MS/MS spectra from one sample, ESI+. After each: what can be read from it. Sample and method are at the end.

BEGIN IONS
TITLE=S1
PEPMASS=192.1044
77.040 11 C6H5+ (C5H9NO2 lost)
105.031 10
105.044 19
106.066 17 C7H8N+ (C4H6O2 lost)
107.049 9 C7H7O+ (C4H7NO lost)
108.083 33 C7H10N+ (C4H4O2 lost)
117.071 11 C9H9+ (C2H5NO2 lost)
122.064 14
128.037 12
133.108 12
134.061 53 C8H8NO+ (C3H6O lost)
136.952 12
138.067 15
149.089 10
150.095 25
162.073 11
175.121 11
192.101 100
END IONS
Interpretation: Composition C11H14NO2+; not identified further. A better scan would help confirm this. Retention time: 147 s.

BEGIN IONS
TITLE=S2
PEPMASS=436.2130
76.023 87 C2H6NS+
84.047 100 C4H6NO+
86.098 36 C5H12N+
87.029 31
89.009 20
109.103 26 C8H13+
116.018 59 C4H6NOS+
125.002 14
130.053 29
142.033 15 C6H8NOS+
144.014 21
159.086 94 C8H15OS+
187.118 26 C10H19OS+
272.134 14 C13H22NO3S+ (C5H12N2O4 lost)
287.143 20
290.148 14
307.167 15 C16H23N2O4+ (C2H11NO3S lost)
361.180 19 C16H29N2O5S+ (C2H5NO2 lost)
END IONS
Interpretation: Likely formula C18H33N3O7S ([M+H]+, ion C18H34N3O7S+). Retention time: 148 s.
Candidates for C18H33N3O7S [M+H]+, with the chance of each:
- NC(CCC(=O)NC(CSCCCCCCCCO)C(=O)NCC(=O)O)C(=O)O (in silico), p=0.07
- CCCCCC(O)CCSCC(NC(=O)CCC(N)C(=O)O)C(=O)NCC(=O)O (in silico), p=0.03
- not listed, p=0.90

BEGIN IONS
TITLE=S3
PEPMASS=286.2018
79.056 11 C6H7+
85.030 100 C4H5O2+
93.070 7 C7H9+ (C8H19NO4 lost)
105.046 5
118.086 14 C5H12NO2+ (C10H16O2 lost)
118.983 13
178.033 7
181.041 14
184.169 8
210.181 6
249.150 15
279.111 10
END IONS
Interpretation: Composition C15H28NO4+; not identified further. A better scan would help confirm this. Retention time: 151 s.

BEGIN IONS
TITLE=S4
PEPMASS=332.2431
79.056 13 C6H7+
81.068 6
84.044 10 C4H6NO+
84.083 9 C5H10N+
85.030 100 C4H5O2+
105.072 5 C8H9+
107.002 10
109.106 9
123.056 9
133.103 10 C10H13+ (C7H21NO5 lost)
137.048 13
143.086 7 C11H11+ (C6H23NO5 lost)
144.103 9 C7H14NO2+ (C10H20O3 lost)
184.954 8
230.046 6
255.161 13 C14H23O4+ (C3H11NO lost)
314.232 6 C17H32NO4+ (H2O lost)
332.244 40 precursor
END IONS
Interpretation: Ion formula probably C17H34NO5+. Retention time: 158 s.

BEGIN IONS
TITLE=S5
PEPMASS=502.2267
76.024 55 C2H6NS+
77.042 18 C3H9S+
79.056 30 C6H7+
84.046 100 C4H6NO+
85.041 41 C3H5N2O+
86.098 29 C5H12N+
86.991 18 C3H3OS+
91.056 38 C7H7+
93.070 43 C7H9+
130.053 32 C5H8NO3+
131.047 35 C4H7N2O3+
162.023 21 C5H8NO3S+
177.035 18
179.047 23 C8H7N2O3+
184.078 28
199.074 20 C8H11N2O4+
231.046 20
502.223 33 precursor
END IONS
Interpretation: Likely formula C22H35N3O8S ([M+H]+, ion C22H36N3O8S+). Likely class: Carboxylic acids and derivatives. A better scan would help confirm this. Retention time: 160 s.

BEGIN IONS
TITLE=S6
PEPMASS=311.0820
80.052 10 C5H6N+
92.051 99 C6H6N+
93.056 6
108.046 92 C6H6NO+
109.048 5
110.062 23 C6H8NO+
125.060 6 C7H9O2+ (C5H6N4O2S lost)
127.051 6 C5H7N2O2+ (C7H8N2O2S lost)
141.054 16
154.063 19 C6H8N3O2+ (C6H7NO2S lost)
155.070 7 C8H11O3+ (C4H4N4OS lost)
156.012 23 C6H6NO2S+ (C6H9N3O2 lost)
156.078 100 C6H10N3O2+ (C6H5NO2S lost)
157.081 6
173.060 17
218.025 8 C6H8N3O4S+ (C6H7N lost)
245.105 12 C12H13N4O2+ (H2O2S lost)
311.082 44 precursor
END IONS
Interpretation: [M+H]+ of C12H14N4O4S, probably Sulfadimethoxine, COc1cc(NS(=O)(=O)c2ccc(N)cc2)nc(OC)n1. Retention time: 161 s.
Candidates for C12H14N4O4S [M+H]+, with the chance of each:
- Sulfadimethoxine, COc1cc(NS(=O)(=O)c2ccc(N)cc2)nc(OC)n1, p=0.76
- sulphamoprine, COc1cc(OC)nc(NS(=O)(=O)c2ccc(N)cc2)n1, p=0.09
- Sulfadoxine, COc1ncnc(NS(=O)(=O)c2ccc(N)cc2)c1OC, p=0.05
- not listed, p=0.10

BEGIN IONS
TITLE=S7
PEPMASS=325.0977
79.055 9 C6H7+
85.043 16
86.060 11 C4H8NO+
92.052 73
93.071 13 C7H9+
108.046 100 C6H6NO+
110.060 14
127.040 13 C6H7O3+ (C7H10N4OS lost)
142.062 30 C5H8N3O2+ (C8H9NO2S lost)
143.036 16
154.063 10 C6H8N3O2+ (C7H9NO2S lost)
156.010 24
158.074 10
168.073 9
173.057 16 C6H9N2O4+ (C7H8N2S lost)
235.132 9
297.063 11
325.099 39 precursor
END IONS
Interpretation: Composition C13H17N4O4S+; not identified further. A better scan would help confirm this. Retention time: 164 s.

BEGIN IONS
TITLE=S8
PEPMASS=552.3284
79.056 2
81.070 2
82.045 3
83.053 3
84.047 3
86.098 60 C5H12N+
87.101 4
93.073 2
95.050 3
98.985 5 H4O4P+
104.108 26 C5H14NO+
125.001 37 C2H6O4P+
184.074 100 C5H15NO4P+
185.078 6
220.006 3
258.105 3
550.305 5
552.335 5 precursor
END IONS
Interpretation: Tentatively the lipid PC 18:1;O (C26H50NO9P, [M+H]+). Retention time: 172 s.

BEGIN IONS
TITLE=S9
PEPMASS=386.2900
81.071 6 C6H9+
85.030 100 C4H5O2+
87.037 5
93.070 8 C7H9+
95.088 11 C7H11+
109.102 5 C8H13+
110.109 3
113.110 3
116.992 5
133.115 4
144.103 11 C7H14NO2+
156.094 3
165.073 4 C13H9+
167.085 3
199.977 4
229.108 13 C11H17O5+ (C10H23N lost)
232.130 3
386.291 30 precursor
END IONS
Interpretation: Ion formula probably C21H40NO5+. Likely class: Fatty Acyls. Retention time: 173 s.

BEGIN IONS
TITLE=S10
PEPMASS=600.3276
84.046 2
84.083 4
86.098 58 C5H12N+
87.100 3
98.985 6 H4O4P+
104.108 28 C5H14NO+
116.015 2
125.001 51 C2H6O4P+
126.004 2
142.031 2
143.012 1
159.112 2
184.074 100 C5H15NO4P+
185.080 8
258.107 3
259.117 2
582.320 3
600.328 8 precursor
END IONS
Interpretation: Likely formula C30H50NO9P ([M+H]+, ion C30H51NO9P+). Retention time: 174 s.

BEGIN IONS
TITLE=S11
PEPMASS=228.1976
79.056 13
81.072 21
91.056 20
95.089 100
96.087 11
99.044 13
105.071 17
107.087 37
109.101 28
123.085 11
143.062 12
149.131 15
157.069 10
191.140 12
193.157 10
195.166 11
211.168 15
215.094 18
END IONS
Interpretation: Ion formula probably C13H26NO2+. Retention time: 175 s.

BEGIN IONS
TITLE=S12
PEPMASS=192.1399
79.023 20
79.055 8 C6H7+ (C6H11NO lost)
81.072 9 C6H9+ (C6H9NO lost)
91.055 37 C7H7+ (C5H11NO lost)
103.055 11 C8H7+ (C4H11NO lost)
105.075 11
105.966 8
109.064 24 C7H9O+ (C5H9N lost)
112.077 10 C6H10NO+ (C6H8 lost)
119.052 100 C8H7O+ (C4H11N lost)
119.089 9
130.076 4
134.959 7
144.085 10
153.027 9
159.083 5
163.038 4
END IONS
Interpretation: Tentatively DEET, CCN(CC)C(=O)c1cccc(C)c1 or a related isomer (C12H17NO, [M+H]+). Likely class: Benzene and substituted derivatives. Retention time: 176 s.
Candidates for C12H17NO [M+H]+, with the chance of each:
- DEET, CCN(CC)C(=O)c1cccc(C)c1, p=0.33
- not listed, p=0.67

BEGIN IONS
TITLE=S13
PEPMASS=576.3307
79.057 6
81.072 5 C6H9+
86.098 88 C5H12N+
87.101 5
91.054 3
95.051 5 C6H7O+
95.087 3
104.109 36 C5H14NO+
105.073 5
125.001 40 C2H6O4P+
129.074 3
143.012 6 C2H8O5P+
155.082 3
184.075 100
185.080 9
256.093 3
558.325 5 C28H49NO8P+ (H2O lost)
576.325 7
END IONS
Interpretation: Likely formula C28H50NO9P ([M+H]+, ion C28H51NO9P+). Likely class: Glycerophospholipids. Retention time: 177 s.

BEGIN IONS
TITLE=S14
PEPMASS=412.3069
81.073 5
85.030 100 C4H5O2+
86.033 7
86.070 4
95.050 3
119.087 9 C9H11+
121.102 9 C9H13+
129.080 5
143.012 3
144.102 11 C7H14NO2+
145.054 4
163.117 5
178.088 4
183.159 3
189.160 3
345.105 3
373.202 4
412.305 39 precursor
END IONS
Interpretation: Tentatively the lipid CAR 16:2;O (C23H41NO5, [M+H]+). Retention time: 179 s.

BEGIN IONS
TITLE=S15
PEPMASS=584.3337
79.059 1
86.098 48 C5H12N+
87.101 2
91.055 7 C7H7+
93.072 2
98.986 6 H4O4P+
104.109 27 C5H14NO+
105.047 2
105.113 2
125.001 36 C2H6O4P+
143.010 2
184.075 100 C5H15NO4P+
185.077 6
258.115 3
566.324 12 C30H49NO7P+ (H2O lost)
567.330 6
568.329 3
582.316 4
END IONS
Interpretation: Tentatively the lipid LPC 22:6;O (C30H50NO8P, [M+H]+). Retention time: 179 s.

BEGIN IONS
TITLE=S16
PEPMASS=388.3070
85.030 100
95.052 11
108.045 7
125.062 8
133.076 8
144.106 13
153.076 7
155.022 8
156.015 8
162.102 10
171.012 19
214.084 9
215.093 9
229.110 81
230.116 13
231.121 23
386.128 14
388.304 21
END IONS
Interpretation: Ion formula probably C21H42NO5+. A better scan would help confirm this. Retention time: 182 s.

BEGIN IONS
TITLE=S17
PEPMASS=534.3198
79.056 3
86.098 64 C5H12N+
91.056 4
95.086 3
98.986 8 H4O4P+
104.109 49 C5H14NO+
105.111 3
116.996 2
119.087 3
125.002 46 C2H6O4P+
126.004 2
135.083 2
143.011 6 C2H8O5P+
166.061 2
184.075 100 C5H15NO4P+
185.078 6
518.332 2
534.325 5 precursor
END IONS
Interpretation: Tentatively the lipid PC 18:2 (C26H48NO8P, [M+H]+). Retention time: 182 s.

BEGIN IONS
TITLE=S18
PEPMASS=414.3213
79.055 5 C6H7+
81.071 7 C6H9+
84.084 8
85.030 100 C4H5O2+
86.033 10
86.099 3
91.056 4 C7H7+
93.071 3
95.085 3
121.103 2
144.103 6 C7H14NO2+
184.085 2
191.183 3
211.209 4
217.198 2
361.203 3
412.311 2
414.320 31 precursor
END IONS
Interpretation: Ion formula probably C23H44NO5+. Retention time: 185 s.

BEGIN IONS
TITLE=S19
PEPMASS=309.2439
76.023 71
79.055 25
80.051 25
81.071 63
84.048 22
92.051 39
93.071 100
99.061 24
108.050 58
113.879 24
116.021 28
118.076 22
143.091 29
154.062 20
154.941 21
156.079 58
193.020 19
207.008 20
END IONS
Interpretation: Ion formula probably C19H33O3+. A better scan would help confirm this. Some main peaks are unassigned, so the spectrum may be mixed. Retention time: 185 s.

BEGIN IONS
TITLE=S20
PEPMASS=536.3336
86.098 42 C5H12N+
87.103 4
98.985 3
104.109 28 C5H14NO+
105.110 2
112.115 2
121.103 3
123.064 2
124.082 2
125.002 42 C2H6O4P+
126.003 2
163.015 3
184.075 100 C5H15NO4P+
185.080 8
337.332 2
353.271 2
534.317 3
536.331 4
END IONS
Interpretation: Likely formula C26H50NO8P ([M+H]+, ion C26H51NO8P+). Likely class: Glycerophospholipids. Retention time: 187 s.

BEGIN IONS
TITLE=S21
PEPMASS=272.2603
81.072 8 C6H9+ (C10H25NO2 lost)
83.086 8 C6H11+ (C10H23NO2 lost)
88.079 8
90.053 7
91.058 7
100.080 7
107.074 8
107.095 11
108.057 10
128.070 9
132.954 7
133.109 11
139.015 10
141.000 7
208.995 7
209.076 7
226.255 100 C15H32N+ (CH2O2 lost)
227.253 27
END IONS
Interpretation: Ion formula probably C16H34NO2+. Retention time: 188 s.
Candidates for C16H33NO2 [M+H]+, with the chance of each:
- 2-(tridecylamino)propanoic acid, CCCCCCCCCCCCCNC(C)C(=O)O, p=0.15
- 2-(hexylamino)decanoic acid, CCCCCCCCC(NCCCCCC)C(=O)O, p=0.04
- not listed, p=0.81

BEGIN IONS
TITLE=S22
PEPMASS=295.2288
79.056 100 C6H7+
81.071 36 C6H9+
83.053 38
95.088 33 C7H11+
97.067 17 C6H9O+ (C12H22O2 lost)
107.087 23 C8H11+ (C10H20O3 lost)
109.065 16 C7H9O+ (C11H22O2 lost)
109.103 14 C8H13+ (C10H18O3 lost)
121.105 26
141.126 18
151.115 38 C10H15O+ (C8H16O2 lost)
174.994 18
186.094 16
250.156 23
259.209 15 C18H27O+ (2 H2O lost)
277.222 14 C18H29O2+ (H2O lost)
278.223 20
293.220 27
END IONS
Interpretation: Ion formula probably C18H31O3+. Retention time: 191 s.

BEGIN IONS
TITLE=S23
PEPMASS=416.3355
79.056 11 C6H7+
81.071 3
84.082 3
85.029 56 C4H5O2+
86.036 2
91.054 14 C7H7+
92.059 3
93.073 2
103.054 6 C8H7+
105.071 4
107.089 14
117.069 4
119.061 9
119.087 100 C9H11+
120.090 8
123.057 2
135.080 3
144.099 3
END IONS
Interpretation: Ion formula probably C23H46NO5+. A better scan would help confirm this. Retention time: 192 s.

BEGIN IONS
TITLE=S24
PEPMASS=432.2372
80.049 7 C5H6N+
81.072 8 C6H9+
83.049 6 C5H7O+
91.055 18 C7H7+
104.107 5 C5H14NO+
105.070 16 C8H9+
107.087 100 C8H11+
108.094 10
117.077 15
119.061 9
119.087 94 C9H11+
120.088 17
123.056 37
132.083 6 C9H10N+
133.066 8 C9H9O+
135.080 29 C9H11O+
145.096 6
184.076 8 C12H10NO+
END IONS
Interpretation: Ion formula probably C24H34NO6+. Retention time: 194 s.

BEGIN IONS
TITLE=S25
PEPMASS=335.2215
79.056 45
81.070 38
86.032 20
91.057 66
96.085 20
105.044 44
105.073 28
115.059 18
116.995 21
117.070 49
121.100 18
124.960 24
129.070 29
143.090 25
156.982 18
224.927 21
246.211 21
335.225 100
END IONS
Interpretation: Ion formula probably C20H31O4+. Some main peaks are unassigned, so the spectrum may be mixed. Retention time: 195 s.

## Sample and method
Sample origin: Mus musculus
Acquired on: maXis
Sample: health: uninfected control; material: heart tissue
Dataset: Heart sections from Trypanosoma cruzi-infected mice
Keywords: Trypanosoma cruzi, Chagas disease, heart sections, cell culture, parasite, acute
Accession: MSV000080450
